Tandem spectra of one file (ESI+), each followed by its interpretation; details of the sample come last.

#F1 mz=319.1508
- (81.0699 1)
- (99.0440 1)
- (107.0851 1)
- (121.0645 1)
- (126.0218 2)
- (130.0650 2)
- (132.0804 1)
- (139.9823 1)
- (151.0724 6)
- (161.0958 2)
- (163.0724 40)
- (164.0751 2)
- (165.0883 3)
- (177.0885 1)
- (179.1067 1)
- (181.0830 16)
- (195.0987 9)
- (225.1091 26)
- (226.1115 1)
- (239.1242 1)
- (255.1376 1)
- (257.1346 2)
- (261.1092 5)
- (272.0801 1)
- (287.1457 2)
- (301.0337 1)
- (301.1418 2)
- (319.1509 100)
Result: Best ion formula, uncertain: C16H24NaO5+. Another ion of the same compound would help confirm this. Confidence 0.78. Retention 203 s.
Annotated peaks: m/z 319.1509 C16H24NaO5+ precursor; m/z 261.1092 C13H18NaO4+ loss of C3H6O; m/z 225.1091 C10H18NaO4+ loss of C6H6O; m/z 195.0987 C9H16NaO3+; m/z 181.0830 C8H14NaO3+; m/z 165.0883 C8H14NaO2+; m/z 163.0724 C8H12NaO2+; m/z 161.0958 C11H13O+; m/z 151.0724 C7H12NaO2+

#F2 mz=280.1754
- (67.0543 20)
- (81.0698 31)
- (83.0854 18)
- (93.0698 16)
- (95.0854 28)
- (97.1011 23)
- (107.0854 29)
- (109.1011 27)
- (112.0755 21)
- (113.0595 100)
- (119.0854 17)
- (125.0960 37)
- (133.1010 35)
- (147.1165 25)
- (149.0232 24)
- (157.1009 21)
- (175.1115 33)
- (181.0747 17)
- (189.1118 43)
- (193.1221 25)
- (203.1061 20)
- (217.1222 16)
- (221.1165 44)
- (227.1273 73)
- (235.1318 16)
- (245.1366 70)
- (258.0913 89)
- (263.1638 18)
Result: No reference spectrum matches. No confident formula. Precursor loses C3H9NO2 to 189.1118. Low-mass fragments fit 97.1011 C7H13+, 83.0854 C6H11+, 67.0543 C5H7+. Retention 203 s.

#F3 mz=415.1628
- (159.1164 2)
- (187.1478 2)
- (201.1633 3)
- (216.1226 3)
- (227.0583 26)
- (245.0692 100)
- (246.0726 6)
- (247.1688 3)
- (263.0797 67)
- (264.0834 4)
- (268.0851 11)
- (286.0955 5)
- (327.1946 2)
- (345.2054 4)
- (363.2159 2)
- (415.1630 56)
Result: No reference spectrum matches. No confident formula. Retention 208 s.

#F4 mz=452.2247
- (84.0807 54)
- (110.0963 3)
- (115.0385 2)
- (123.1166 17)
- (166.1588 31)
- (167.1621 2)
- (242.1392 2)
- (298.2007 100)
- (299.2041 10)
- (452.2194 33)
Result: Tentatively COC(=O)CCC(=O)OCCN1C(C)(C)CC(OC(=O)CCC(=O)OC)CC1(C)C (C21H35NO8, [M+Na]+). Confidence 0.52. Retention 204 s.
Possible structures for C21H35NO8 [M+Na]+ (probability): 52% COC(=O)CCC(=O)OCCN1C(C)(C)CC(OC(=O)CCC(=O)OC)CC1(C)C; 48% none of these
Annotated peaks: m/z 452.2194 C21H35NNaO8+ precursor; m/z 298.2007 C16H28NO4+; m/z 166.1588 C11H20N+; m/z 123.1166 C9H15+; m/z 84.0807 C5H10N+

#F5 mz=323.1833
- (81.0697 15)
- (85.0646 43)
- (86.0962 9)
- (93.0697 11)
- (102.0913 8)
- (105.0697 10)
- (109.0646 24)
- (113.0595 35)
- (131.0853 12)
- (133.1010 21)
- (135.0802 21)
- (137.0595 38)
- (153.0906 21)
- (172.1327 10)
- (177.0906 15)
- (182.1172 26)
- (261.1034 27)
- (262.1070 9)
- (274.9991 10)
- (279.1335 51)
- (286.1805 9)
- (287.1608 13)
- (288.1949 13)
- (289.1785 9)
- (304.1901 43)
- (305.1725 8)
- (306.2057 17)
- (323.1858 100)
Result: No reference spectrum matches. No confident formula. Precursor loses H2O to 305.1725. Low-mass fragments fit 172.1327 C9H18NO2+, 137.0595 C8H9O2+, 135.0802 C9H11O+, 131.0853 C10H11+, 113.0595 C6H9O2+, 109.0646 C7H9O+, 105.0697 C8H9+, 102.0913 C5H12NO+, 93.0697 C7H9+, 86.0962 C5H12N+, 85.0646 C5H9O+, 81.0697 C6H9+. Commonly read as 86.0962 (leucine or isoleucine immonium), though other structures fit. Retention 202 s.

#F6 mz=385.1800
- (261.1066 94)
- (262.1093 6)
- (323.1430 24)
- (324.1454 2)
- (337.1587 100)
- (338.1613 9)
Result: Best ion formula, uncertain: C13H26N6NaO6+. Confidence 0.67. Retention 203 s.
Possible structures for C13H26N6O6 [M+Na]+ (probability): 32% COCN(COC)c1nc(N(CO)CO)nc(N(COC)COC)n1; 12% COCN(CO)c1nc(N(CO)COC)nc(N(COC)COC)n1; 56% none of these
Annotated peaks: m/z 337.1587 C12H22N6NaO4+ loss of CH4O2; m/z 323.1430 C11H20N6NaO4+ loss of C2H6O2; m/z 261.1066 C8H15N5O5+•

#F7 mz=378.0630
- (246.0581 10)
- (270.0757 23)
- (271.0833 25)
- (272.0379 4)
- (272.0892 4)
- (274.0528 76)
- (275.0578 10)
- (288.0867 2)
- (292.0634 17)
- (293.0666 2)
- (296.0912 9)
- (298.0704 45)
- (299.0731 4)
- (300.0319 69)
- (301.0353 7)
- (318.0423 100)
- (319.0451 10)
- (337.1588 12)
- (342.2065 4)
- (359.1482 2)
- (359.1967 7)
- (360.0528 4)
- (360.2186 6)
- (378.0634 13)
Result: Best ion formula, uncertain: C17H16NO7S+. Confidence 0.56. Retention 202 s.
Annotated peaks: m/z 378.0634 C17H16NO7S+ precursor; m/z 360.0528 C17H14NO6S+ loss of H2O; m/z 318.0423 C15H12NO5S+ loss of C2H4O2; m/z 300.0319 C15H10NO4S+ loss of C2H6O3; m/z 298.0704 C16H12NO5+ loss of CH4O2S; m/z 296.0912 C17H14NO4+ loss of H2O3S; m/z 292.0634 C14H14NO4S+ loss of C3H2O3; m/z 274.0528 C14H12NO3S+; m/z 271.0833 C15H13NO4+•; m/z 270.0757 C15H12NO4+; m/z 246.0581 C13H12NO2S+

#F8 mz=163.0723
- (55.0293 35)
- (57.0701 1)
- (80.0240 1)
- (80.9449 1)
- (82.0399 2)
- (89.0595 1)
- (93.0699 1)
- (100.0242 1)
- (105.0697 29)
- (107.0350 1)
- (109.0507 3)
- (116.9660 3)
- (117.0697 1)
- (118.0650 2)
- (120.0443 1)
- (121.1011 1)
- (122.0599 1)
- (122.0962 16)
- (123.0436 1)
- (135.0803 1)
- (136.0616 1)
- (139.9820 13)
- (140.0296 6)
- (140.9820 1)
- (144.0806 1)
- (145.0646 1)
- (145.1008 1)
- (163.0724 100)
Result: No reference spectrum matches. No confident formula. Low-mass fragments fit 109.0507 C4H5N4+, 82.0399 C3H4N3+, 55.0293 C2H3N2+. Retention 200 s.

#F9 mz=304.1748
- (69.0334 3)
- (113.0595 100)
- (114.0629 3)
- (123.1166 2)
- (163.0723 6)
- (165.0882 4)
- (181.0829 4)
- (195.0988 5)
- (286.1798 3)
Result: Tentatively C=C(C)C(=O)OCCOCCOCCOC(=O)C(=C)C (C14H22O6, [M+NH4]+). Confidence 0.59. Retention 202 s.
Possible structures for C14H22O6 [M+NH4]+ (probability): 59% C=C(C)C(=O)OCCOCCOCCOC(=O)C(=C)C; 3% C=C(C)C(=O)OCCOC(C)OCCOC(=O)C(=C)C; 38% none of these
Annotated peaks: m/z 113.0595 C6H9O2+

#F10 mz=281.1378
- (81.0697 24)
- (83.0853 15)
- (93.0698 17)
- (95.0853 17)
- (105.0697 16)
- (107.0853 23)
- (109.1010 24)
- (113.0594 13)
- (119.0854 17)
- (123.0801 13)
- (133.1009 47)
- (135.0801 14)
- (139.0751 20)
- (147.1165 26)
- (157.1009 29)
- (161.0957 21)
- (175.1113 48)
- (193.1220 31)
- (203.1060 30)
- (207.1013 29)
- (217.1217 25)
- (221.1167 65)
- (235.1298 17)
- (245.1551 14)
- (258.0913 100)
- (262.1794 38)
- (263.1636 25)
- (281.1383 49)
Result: Likely formula C15H20O5 ([M+H]+, ion C15H21O5+). Confidence 0.84. Retention 205 s.
Annotated peaks: m/z 281.1383 C15H21O5+ precursor; m/z 221.1167 C13H17O3+ loss of C2H4O2; m/z 217.1217 C14H17O2+ loss of CH2O2 + H2O; m/z 207.1013 C12H15O3+ loss of C3H6O2; m/z 203.1060 C13H15O2+ loss of C2H6O3; m/z 193.1220 C12H17O2+ loss of C3H4O3; m/z 175.1113 C12H15O+; m/z 161.0957 C11H13O+; m/z 157.1009 C12H13+; m/z 147.1165 C11H15+; m/z 139.0751 C8H11O2+; m/z 135.0801 C9H11O+; m/z 123.0801 C8H11O+; m/z 119.0854 C9H11+; m/z 113.0594 C6H9O2+; m/z 109.1010 C8H13+; m/z 107.0853 C8H11+; m/z 105.0697 C8H9+; m/z 95.0853 C7H11+; m/z 93.0698 C7H9+; m/z 83.0853 C6H11+; m/z 81.0697 C6H9+

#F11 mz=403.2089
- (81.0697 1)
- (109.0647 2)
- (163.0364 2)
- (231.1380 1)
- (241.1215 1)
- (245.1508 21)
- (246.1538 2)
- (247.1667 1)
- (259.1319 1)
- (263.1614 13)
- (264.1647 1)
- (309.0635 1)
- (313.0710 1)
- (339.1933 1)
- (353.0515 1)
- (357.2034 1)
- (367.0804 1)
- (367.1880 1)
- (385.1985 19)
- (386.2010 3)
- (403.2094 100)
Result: Likely formula C21H32O6 ([M+Na]+, ion C21H32NaO6+). Confidence 0.74. Retention 211 s.
Annotated peaks: m/z 403.2094 C21H32NaO6+ precursor; m/z 385.1985 C21H30NaO5+ loss of H2O; m/z 357.2034 C20H30NaO4+ loss of CH2O2; m/z 339.1933 C20H28NaO3+ loss of CH2O2 + H2O; m/z 263.1614 C14H24NaO3+; m/z 259.1319 C16H19O3+; m/z 247.1667 C14H24NaO2+; m/z 245.1508 C14H22NaO2+; m/z 163.0364 C7H8NaO3+; m/z 109.0647 C7H9O+

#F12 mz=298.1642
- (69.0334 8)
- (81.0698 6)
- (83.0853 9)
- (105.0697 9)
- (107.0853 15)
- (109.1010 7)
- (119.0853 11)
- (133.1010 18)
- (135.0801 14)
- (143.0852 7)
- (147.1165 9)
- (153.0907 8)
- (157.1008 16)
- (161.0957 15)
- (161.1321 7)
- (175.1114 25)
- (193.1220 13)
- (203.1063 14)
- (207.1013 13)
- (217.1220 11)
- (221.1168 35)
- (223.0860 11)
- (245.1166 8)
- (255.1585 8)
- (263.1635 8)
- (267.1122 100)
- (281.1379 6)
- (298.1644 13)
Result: Best ion formula, uncertain: C15H24NO5+. Confidence 0.80. Retention 204 s.
Possible structures for C15H20O5 [M+NH4]+ (probability): 14% C=C1C(=O)OC2C1CCC(C)C1(CCC(=O)O1)C2(C)O; 4% COC(=O)C1(C)CCC2OC(=O)C3C(=O)CCC1C23C; 82% none of these
Annotated peaks: m/z 298.1644 C15H24NO5+ precursor; m/z 281.1379 C15H21O5+ loss of NH3; m/z 255.1585 C14H23O4+ loss of HNCO; m/z 245.1166 C15H17O3+ loss of 2 H2O + NH3; m/z 221.1168 C13H17O3+ loss of C2H7NO2; m/z 217.1220 C14H17O2+ loss of CH7NO3; m/z 207.1013 C12H15O3+ loss of C3H9NO2; m/z 203.1063 C13H15O2+ loss of C2H9NO3; m/z 193.1220 C12H17O2+; m/z 175.1114 C12H15O+; m/z 161.1321 C12H17+; m/z 161.0957 C11H13O+; m/z 157.1008 C12H13+; m/z 153.0907 C9H13O2+; m/z 147.1165 C11H15+; m/z 143.0852 C11H11+; m/z 135.0801 C9H11O+; m/z 119.0853 C9H11+; m/z 109.1010 C8H13+; m/z 107.0853 C8H11+; m/z 105.0697 C8H9+; m/z 83.0853 C6H11+; m/z 81.0698 C6H9+; m/z 69.0334 C4H5O+

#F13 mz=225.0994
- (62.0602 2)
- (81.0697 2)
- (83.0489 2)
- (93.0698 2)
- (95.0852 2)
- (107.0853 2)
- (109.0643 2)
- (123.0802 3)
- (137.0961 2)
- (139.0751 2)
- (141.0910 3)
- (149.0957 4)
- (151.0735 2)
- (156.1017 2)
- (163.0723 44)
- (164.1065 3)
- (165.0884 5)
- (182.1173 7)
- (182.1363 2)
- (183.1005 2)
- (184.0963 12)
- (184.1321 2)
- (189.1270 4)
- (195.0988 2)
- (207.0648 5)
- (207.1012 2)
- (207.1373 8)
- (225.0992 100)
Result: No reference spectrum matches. No confident formula. Low-mass fragments fit 164.1065 C10H14NO+, 156.1017 C8H14NO2+, 149.0957 C10H13O+, 123.0802 C8H11O+, 62.0602 C2H8NO+. Retention 209 s.

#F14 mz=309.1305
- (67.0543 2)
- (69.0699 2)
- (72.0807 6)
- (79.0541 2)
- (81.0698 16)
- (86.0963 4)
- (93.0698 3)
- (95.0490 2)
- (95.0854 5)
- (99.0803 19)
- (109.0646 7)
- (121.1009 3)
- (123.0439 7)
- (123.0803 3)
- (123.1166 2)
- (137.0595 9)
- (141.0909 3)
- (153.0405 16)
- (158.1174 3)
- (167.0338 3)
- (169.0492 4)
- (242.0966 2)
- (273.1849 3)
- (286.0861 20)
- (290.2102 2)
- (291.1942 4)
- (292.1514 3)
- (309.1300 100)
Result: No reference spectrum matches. No confident formula. Low-mass fragments fit 169.0492 C8H9O4+, 158.1174 C8H16NO2+, 141.0909 C8H13O2+, 137.0595 C8H9O2+, 123.1166 C9H15+, 123.0803 C8H11O+, 123.0439 C7H7O2+, 109.0646 C7H9O+, 99.0803 C6H11O+, 95.0854 C7H11+, 95.0490 C6H7O+, 93.0698 C7H9+, 86.0963 C5H12N+, 81.0698 C6H9+, 79.0541 C6H7+, 72.0807 C4H10N+, 69.0699 C5H9+, 67.0543 C5H7+. Commonly read as 86.0963 (leucine or isoleucine immonium), though other structures fit. Retention 201 s.

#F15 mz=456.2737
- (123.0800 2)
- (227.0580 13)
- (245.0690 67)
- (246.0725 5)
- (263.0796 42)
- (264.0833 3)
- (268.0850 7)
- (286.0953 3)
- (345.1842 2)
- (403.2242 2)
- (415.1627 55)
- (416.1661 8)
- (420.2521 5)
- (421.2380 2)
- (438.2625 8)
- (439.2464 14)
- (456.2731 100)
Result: Best ion formula, uncertain: C27H38NO5+. Retention 207 s.

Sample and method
Species: Alternaria
Mass spectrometer: Q Exactive
Study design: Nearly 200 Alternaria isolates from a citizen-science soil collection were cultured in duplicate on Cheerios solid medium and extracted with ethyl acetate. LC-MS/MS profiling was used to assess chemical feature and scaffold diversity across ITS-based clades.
Extract: ethyl acetate
Method: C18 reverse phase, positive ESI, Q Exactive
Material: fungal culture extract
Time: 3 weeks
Dataset: Chemical and Genetic Fungal Diversity
